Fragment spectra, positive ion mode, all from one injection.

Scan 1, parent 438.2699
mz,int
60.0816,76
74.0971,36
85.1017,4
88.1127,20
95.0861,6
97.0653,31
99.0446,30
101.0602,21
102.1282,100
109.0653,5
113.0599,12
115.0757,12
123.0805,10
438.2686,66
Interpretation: Low-mass fragments fit 123.0805 C8H11O+, 115.0757 C6H11O2+, 113.0599 C6H9O2+, 102.1282 C6H16N+, 101.0602 C5H9O2+, 99.0446 C5H7O2+, 97.0653 C6H9O+, 95.0861 C7H11+, 88.1127 C5H14N+, 74.0971 C4H12N+. It comes off at 509 s. Energy setting: 30.

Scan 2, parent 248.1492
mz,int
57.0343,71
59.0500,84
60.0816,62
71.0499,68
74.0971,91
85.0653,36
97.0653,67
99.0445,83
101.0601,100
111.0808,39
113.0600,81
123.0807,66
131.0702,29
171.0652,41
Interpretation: Best ion formula, uncertain: C11H22NO5+. It comes off at 511 s. Energy setting: 30.
Fragment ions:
- 171.0652: C8H11O4+ (C3H11NO lost)
- 131.0702: C6H11O3+
- 123.0807: C8H11O+
- 113.0600: C6H9O2+
- 111.0808: C7H11O+
- 101.0601: C5H9O2+
- 99.0445: C5H7O2+
- 97.0653: C6H9O+
- 85.0653: C5H9O+
- 71.0499: C4H7O+
- 59.0500: C3H7O+
- 57.0343: C3H5O+

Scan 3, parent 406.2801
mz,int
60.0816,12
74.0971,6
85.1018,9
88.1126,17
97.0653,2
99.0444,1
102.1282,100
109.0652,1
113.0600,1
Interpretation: Best ion formula, uncertain: C20H40NO7+. Another ion of the same compound would help confirm this. It comes off at 517 s. Energy setting: 30.
Fragment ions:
- 102.1282: C6H16N+
- 88.1126: C5H14N+
- 85.1018: C6H13+
- 74.0971: C4H12N+
- 60.0816: C3H10N+

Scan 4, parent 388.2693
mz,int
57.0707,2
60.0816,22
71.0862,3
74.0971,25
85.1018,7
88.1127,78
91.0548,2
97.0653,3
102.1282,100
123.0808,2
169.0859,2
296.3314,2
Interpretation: Best ion formula, uncertain: C20H38NO6+. It comes off at 523 s. Energy setting: 30.
Fragment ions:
- 85.1018: C6H13+

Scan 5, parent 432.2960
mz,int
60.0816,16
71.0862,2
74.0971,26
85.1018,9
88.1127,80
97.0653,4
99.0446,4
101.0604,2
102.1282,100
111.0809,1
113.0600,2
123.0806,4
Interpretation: Best ion formula, uncertain: C22H42NO7+. It comes off at 529 s. Energy setting: 30.
Fragment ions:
- 85.1018: C6H13+

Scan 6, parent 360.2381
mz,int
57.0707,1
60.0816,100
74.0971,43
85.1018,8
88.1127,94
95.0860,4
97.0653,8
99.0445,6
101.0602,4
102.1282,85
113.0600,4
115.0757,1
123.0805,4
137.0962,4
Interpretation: Best ion formula, uncertain: C18H34NO6+. The call may need more than this one scan. It comes off at 533 s. Energy setting: 30.
Fragment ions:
- 113.0600: C6H9O2+
- 102.1282: C6H16N+
- 101.0602: C5H9O2+
- 99.0445: C5H7O2+
- 97.0653: C6H9O+
- 88.1127: C5H14N+
- 85.1018: C6H13+
- 74.0971: C4H12N+
- 60.0816: C3H10N+

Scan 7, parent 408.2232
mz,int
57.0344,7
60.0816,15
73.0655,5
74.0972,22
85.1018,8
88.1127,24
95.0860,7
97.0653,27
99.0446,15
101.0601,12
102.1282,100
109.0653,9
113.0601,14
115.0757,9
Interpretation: Best ion formula, uncertain: C18H34NO9+. It comes off at 537 s. Energy setting: 30.
Fragment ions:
- 115.0757: C6H11O2+
- 113.0601: C6H9O2+
- 109.0653: C7H9O+
- 101.0601: C5H9O2+
- 99.0446: C5H7O2+
- 97.0653: C6H9O+
- 95.0860: C7H11+
- 85.1018: C6H13+
- 73.0655: C4H9O+
- 57.0344: C3H5O+

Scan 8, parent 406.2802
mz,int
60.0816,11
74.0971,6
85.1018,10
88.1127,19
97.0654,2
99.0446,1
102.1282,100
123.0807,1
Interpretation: Best ion formula, uncertain: C20H40NO7+. Another ion of the same compound would help confirm this. It comes off at 549 s. Energy setting: 30.
Fragment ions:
- 102.1282: C6H16N+
- 88.1127: C5H14N+
- 85.1018: C6H13+
- 74.0971: C4H12N+
- 60.0816: C3H10N+

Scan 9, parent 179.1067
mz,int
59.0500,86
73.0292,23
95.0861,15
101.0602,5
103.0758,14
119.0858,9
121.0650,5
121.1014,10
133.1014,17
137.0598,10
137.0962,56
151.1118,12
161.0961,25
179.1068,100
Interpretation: Ion C11H15O2+, likely [M+H]+ of C11H14O2; structure open. It comes off at 556 s. Energy setting: 30.
Fragment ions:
- 179.1068: precursor
- 161.0961: C11H13O+ (H2O lost)
- 151.1118: C10H15O+ (CO lost)
- 137.0962: C9H13O+ (C2H2O lost)
- 137.0598: C8H9O2+ (C3H6 lost)
- 133.1014: C10H13+ (CH2O2 lost)
- 121.1014: C9H13+ (C2H2O2 lost)
- 121.0650: C8H9O+ (C3H6O lost)
- 119.0858: C9H11+ (C2H4O2 lost)
- 103.0758: C5H11O2+ (C6H4 lost)
- 101.0602: C5H9O2+ (C6H6 lost)
- 95.0861: C7H11+ (C4H4O2 lost)
- 73.0292: C3H5O2+
- 59.0500: C3H7O+

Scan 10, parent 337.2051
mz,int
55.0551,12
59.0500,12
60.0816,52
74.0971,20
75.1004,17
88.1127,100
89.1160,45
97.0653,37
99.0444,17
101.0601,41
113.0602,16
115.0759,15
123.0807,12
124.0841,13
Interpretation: Low-mass fragments fit 123.0807 C8H11O+, 115.0759 C6H11O2+, 113.0602 C6H9O2+, 101.0601 C5H9O2+, 99.0444 C5H7O2+, 97.0653 C6H9O+, 88.1127 C5H14N+, 74.0971 C4H12N+. It comes off at 563 s. Energy setting: 30.

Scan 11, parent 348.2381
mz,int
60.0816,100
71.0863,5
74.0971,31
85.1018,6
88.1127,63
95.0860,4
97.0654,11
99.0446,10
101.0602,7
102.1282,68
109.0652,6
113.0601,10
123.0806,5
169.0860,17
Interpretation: Best ion formula, uncertain: C17H34NO6+. It comes off at 568 s. Energy setting: 30.
Fragment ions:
- 169.0860: C9H13O3+
- 123.0806: C8H11O+
- 113.0601: C6H9O2+
- 109.0652: C7H9O+
- 101.0602: C5H9O2+
- 99.0446: C5H7O2+
- 97.0654: C6H9O+
- 95.0860: C7H11+
- 85.1018: C6H13+
- 71.0863: C5H11+

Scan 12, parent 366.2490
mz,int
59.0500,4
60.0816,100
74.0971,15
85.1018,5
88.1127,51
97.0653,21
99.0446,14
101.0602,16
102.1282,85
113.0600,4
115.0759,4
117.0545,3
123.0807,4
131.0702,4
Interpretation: Best ion formula, uncertain: C17H36NO7+. It comes off at 569 s. Energy setting: 30.
Fragment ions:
- 123.0807: C8H11O+
- 101.0602: C5H9O2+
- 99.0446: C5H7O2+
- 97.0653: C6H9O+
- 85.1018: C6H13+

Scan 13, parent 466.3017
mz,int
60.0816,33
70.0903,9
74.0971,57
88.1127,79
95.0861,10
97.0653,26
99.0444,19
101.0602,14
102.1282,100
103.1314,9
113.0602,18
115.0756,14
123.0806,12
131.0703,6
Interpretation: Candidate ion formulas, none certain: C22H44NO9+ (83% of fragment height). Assuming C22H44NO9+: fragment formulas: 131.0703 C6H11O3+, 123.0806 C8H11O+, 115.0756 C6H11O2+, 113.0602 C6H9O2+, 101.0602 C5H9O2+, 99.0444 C5H7O2+, 97.0653 C6H9O+, 95.0861 C7H11+. The spectrum may be mixed. It comes off at 569 s. Energy setting: 30.

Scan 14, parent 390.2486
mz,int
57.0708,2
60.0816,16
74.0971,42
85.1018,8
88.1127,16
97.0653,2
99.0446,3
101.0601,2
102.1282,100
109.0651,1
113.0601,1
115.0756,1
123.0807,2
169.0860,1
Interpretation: Best ion formula, uncertain: C19H36NO7+. The spectrum may be mixed. It comes off at 571 s. Energy setting: 30.
Fragment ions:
- 85.1018: C6H13+

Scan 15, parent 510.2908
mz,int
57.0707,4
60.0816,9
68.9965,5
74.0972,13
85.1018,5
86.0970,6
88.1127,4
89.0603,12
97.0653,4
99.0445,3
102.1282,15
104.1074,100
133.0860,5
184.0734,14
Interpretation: Candidate ion formulas, none certain: C23H44NO11+ (85% of fragment height). Assuming C23H44NO11+: fragments: 133.0860 C6H13O3+, 97.0653 C6H9O+, 89.0603 C4H9O2+, 85.1018 C6H13+, 68.9965 C3HO2+. The spectrum may be mixed. It comes off at 575 s. Energy setting: 30.

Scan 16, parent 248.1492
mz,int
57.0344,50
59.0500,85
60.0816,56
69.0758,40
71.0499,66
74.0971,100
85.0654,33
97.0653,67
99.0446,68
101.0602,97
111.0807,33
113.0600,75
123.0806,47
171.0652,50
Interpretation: Best ion formula, uncertain: C11H22NO5+. It comes off at 577 s. Energy setting: 30.
Fragment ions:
- 171.0652: C8H11O4+ (C3H11NO lost)
- 123.0806: C8H11O+
- 113.0600: C6H9O2+
- 111.0807: C7H11O+
- 101.0602: C5H9O2+
- 99.0446: C5H7O2+
- 97.0653: C6H9O+
- 85.0654: C5H9O+
- 71.0499: C4H7O+
- 59.0500: C3H7O+
- 57.0344: C3H5O+

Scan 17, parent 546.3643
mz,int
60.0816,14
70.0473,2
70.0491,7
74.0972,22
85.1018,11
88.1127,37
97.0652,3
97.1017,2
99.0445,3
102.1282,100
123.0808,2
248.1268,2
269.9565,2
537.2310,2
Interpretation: Candidate ion formulas, none certain: C28H52NO9+ (67% of fragment height). Assuming C28H52NO9+: fragments: 102.1282 C6H16N+, 88.1127 C5H14N+, 85.1018 C6H13+, 74.0972 C4H12N+, 60.0816 C3H10N+. The spectrum may be mixed. It comes off at 578 s. Energy setting: 30.

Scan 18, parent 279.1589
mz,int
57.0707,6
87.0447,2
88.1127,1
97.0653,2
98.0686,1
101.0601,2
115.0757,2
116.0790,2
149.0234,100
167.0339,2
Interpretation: Ion C16H23O4+, likely [M+H]+ of C16H22O4; structure open. It comes off at 590 s. Energy setting: 30.
Fragment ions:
- 149.0234: C8H5O3+
- 57.0707: C4H9+
Chance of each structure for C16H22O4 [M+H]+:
- Dibutyl phthalate, CCCCOC(=O)c1ccccc1C(=O)OCCCC (30%)
- Diisobutyl phthalate, CC(C)COC(=O)c1ccccc1C(=O)OCC(C)C (11%)
- something else (59%)

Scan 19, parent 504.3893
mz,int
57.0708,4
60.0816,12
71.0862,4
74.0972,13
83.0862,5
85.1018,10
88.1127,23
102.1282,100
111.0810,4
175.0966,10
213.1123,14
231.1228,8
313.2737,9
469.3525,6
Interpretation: Candidate ion formulas, none certain: C27H54NO7+ (88% of fragment height). Assuming C27H54NO7+: main product ions: 469.3525 C27H49O6+, 313.2737 C19H37O3+, 231.1228 C11H19O5+, 213.1123 C11H17O4+, 175.0966 C8H15O4+, 111.0810 C7H11O+, 85.1018 C6H13+, 83.0862 C6H11+, 57.0708 C4H9+. The spectrum may be mixed. It comes off at 590 s. Energy setting: 30.

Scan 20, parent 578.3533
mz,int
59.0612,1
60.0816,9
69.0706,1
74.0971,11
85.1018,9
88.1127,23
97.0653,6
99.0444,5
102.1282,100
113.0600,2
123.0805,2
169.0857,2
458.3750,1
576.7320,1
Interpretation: Candidate ion formulas, none certain: C28H52NO11+ (81% of fragment height). Assuming C28H52NO11+: fragment formulas: 99.0444 C5H7O2+, 97.0653 C6H9O+, 85.1018 C6H13+. The spectrum may be mixed. It comes off at 591 s. Energy setting: 30.

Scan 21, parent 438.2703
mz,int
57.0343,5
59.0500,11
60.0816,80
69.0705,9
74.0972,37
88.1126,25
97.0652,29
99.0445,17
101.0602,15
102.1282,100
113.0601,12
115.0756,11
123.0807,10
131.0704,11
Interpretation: Low-mass fragments fit 131.0704 C6H11O3+, 123.0807 C8H11O+, 115.0756 C6H11O2+, 113.0601 C6H9O2+, 102.1282 C6H16N+, 101.0602 C5H9O2+, 99.0445 C5H7O2+, 97.0652 C6H9O+, 88.1126 C5H14N+, 74.0972 C4H12N+, 69.0705 C5H9+. It comes off at 594 s. Energy setting: 30.

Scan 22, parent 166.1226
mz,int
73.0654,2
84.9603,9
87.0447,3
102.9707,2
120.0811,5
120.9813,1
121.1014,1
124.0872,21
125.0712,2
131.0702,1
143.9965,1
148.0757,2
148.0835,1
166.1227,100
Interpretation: Best ion formula, uncertain: C10H16NO+. The call may need more than this one scan. It comes off at 596 s. Energy setting: 30.

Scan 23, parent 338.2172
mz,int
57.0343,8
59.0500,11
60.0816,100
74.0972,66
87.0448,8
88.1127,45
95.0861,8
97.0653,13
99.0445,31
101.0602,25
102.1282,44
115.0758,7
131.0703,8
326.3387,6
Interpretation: Low-mass fragments fit 131.0703 C6H11O3+, 115.0758 C6H11O2+, 102.1282 C6H16N+, 101.0602 C5H9O2+, 99.0445 C5H7O2+, 97.0653 C6H9O+, 95.0861 C7H11+, 88.1127 C5H14N+, 87.0448 C4H7O2+, 74.0972 C4H12N+. It comes off at 598 s. Energy setting: 30.

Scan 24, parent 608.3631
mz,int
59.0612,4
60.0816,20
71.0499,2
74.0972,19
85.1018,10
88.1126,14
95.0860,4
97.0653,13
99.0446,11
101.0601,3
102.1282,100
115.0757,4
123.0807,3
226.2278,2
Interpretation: Low-mass fragments fit 102.1282 C6H16N+, 99.0446 C5H7O2+, 97.0653 C6H9O+, 88.1126 C5H14N+, 85.1018 C6H13+, 74.0972 C4H12N+. Candidate ion formulas, none certain: C29H54NO12+ (75% of fragment height). It comes off at 601 s. Energy setting: 30.

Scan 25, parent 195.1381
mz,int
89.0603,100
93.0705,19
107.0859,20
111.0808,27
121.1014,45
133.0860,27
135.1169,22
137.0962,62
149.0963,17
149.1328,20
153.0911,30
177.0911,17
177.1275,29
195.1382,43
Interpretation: Ion C12H19O2+, likely [M+H]+ of C12H18O2; structure open. The spectrum may be mixed. It comes off at 602 s. Energy setting: 30.
Fragment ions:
- 195.1382: precursor
- 177.1275: C12H17O+ (H2O lost)
- 153.0911: C9H13O2+ (C3H6 lost)
- 149.1328: C11H17+ (CH2O2 lost)
- 149.0963: C10H13O+ (C2H6O lost)
- 137.0962: C9H13O+ (C3H6O lost)
- 135.1169: C10H15+ (C2H4O2 lost)
- 121.1014: C9H13+ (C3H6O2 lost)
- 111.0808: C7H11O+ (C5H8O lost)
- 107.0859: C8H11+ (C4H8O2 lost)
- 93.0705: C7H9+

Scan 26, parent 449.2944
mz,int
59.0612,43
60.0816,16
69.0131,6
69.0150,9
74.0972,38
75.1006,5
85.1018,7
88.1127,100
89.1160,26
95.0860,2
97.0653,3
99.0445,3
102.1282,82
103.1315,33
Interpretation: Low-mass fragments fit 102.1282 C6H16N+, 88.1127 C5H14N+, 85.1018 C6H13+, 74.0972 C4H12N+. It comes off at 606 s. Energy setting: 30.

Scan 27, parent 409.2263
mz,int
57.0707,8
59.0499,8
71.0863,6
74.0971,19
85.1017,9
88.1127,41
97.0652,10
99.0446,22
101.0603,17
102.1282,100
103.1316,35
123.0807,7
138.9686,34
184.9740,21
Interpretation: Best ion formula, uncertain: C18H34NO9+. What was isolated is the M+1 isotope of that ion. It comes off at 626 s. Energy setting: 30.

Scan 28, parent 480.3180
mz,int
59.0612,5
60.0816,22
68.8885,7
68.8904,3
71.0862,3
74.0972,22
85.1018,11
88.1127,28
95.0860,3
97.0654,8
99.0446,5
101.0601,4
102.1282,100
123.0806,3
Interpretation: Low-mass fragments fit 102.1282 C6H16N+, 99.0446 C5H7O2+, 97.0654 C6H9O+, 88.1127 C5H14N+, 85.1018 C6H13+, 74.0972 C4H12N+. Candidate ion formulas, none certain: C23H46NO9+ (75% of fragment height). It comes off at 631 s. Energy setting: 30.

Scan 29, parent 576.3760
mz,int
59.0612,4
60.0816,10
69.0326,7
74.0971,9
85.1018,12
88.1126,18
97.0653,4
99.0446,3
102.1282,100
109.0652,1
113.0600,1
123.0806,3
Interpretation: Low-mass fragments fit 102.1282 C6H16N+, 88.1126 C5H14N+, 85.1018 C6H13+, 74.0971 C4H12N+. Candidate ion formulas, none certain: C29H54NO10+ (79% of fragment height). It comes off at 631 s. Energy setting: 30.

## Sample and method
Organism: Homo sapiens
Acquired on: Thermo Q Exactive Orbitrap
Study design: Untargeted lipidomics of MiaPaCa-2 pancreatic cancer cells compared between control and cystine limitation stress adapted (CLSA) cells. The study asks how chronic cystine limitation reprograms lipid metabolism.
Extract: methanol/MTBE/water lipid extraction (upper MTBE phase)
Strain: MiaPaCa-2
Material: pancreatic cancer cells
This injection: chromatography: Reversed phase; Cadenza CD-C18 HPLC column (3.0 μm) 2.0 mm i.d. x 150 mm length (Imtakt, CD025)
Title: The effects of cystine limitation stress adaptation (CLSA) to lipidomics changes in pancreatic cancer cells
